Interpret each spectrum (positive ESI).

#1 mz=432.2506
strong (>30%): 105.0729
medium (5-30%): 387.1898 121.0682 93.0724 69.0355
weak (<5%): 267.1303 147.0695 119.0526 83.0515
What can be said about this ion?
Best ion formula, uncertain: C23H39KNO4+. Another ion of the same compound would help confirm this. Much of the strong signal is not assigned to this ion. RT = 378 s

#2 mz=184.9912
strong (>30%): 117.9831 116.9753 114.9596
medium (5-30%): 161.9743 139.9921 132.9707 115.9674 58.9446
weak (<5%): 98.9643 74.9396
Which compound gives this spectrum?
Reads as inorganic or metal-containing ion. Estimated probability 0.80. RT = 380 s

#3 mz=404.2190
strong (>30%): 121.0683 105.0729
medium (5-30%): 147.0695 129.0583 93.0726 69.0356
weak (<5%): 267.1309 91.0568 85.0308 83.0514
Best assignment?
Formula candidates: C18H34N3O5S+ 0.10. RT = 382 s

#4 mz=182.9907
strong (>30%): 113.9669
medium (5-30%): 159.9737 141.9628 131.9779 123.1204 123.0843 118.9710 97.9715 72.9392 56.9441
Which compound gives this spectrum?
Reads as inorganic or metal-containing ion. Estimated probability 0.80. RT = 382 s

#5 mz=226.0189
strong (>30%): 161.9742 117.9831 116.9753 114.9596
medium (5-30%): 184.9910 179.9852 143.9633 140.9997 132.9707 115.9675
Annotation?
Reads as inorganic or metal-containing ion. Estimated probability 0.80. RT = 383 s

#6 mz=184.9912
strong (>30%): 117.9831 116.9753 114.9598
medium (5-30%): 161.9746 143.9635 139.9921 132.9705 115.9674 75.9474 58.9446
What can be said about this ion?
Reads as inorganic or metal-containing ion. Estimated probability 0.80. RT = 383 s

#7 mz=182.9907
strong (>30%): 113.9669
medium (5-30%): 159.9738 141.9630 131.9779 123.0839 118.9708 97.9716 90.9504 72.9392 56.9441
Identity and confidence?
Reads as inorganic or metal-containing ion. Estimated probability 0.80. RT = 386 s

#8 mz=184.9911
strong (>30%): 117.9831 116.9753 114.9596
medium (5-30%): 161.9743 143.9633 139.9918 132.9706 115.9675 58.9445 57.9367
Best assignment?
Reads as inorganic or metal-containing ion. Estimated probability 0.80. RT = 387 s

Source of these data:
Source: Mus musculus
Mass spectrometer: Q Exactive
Study: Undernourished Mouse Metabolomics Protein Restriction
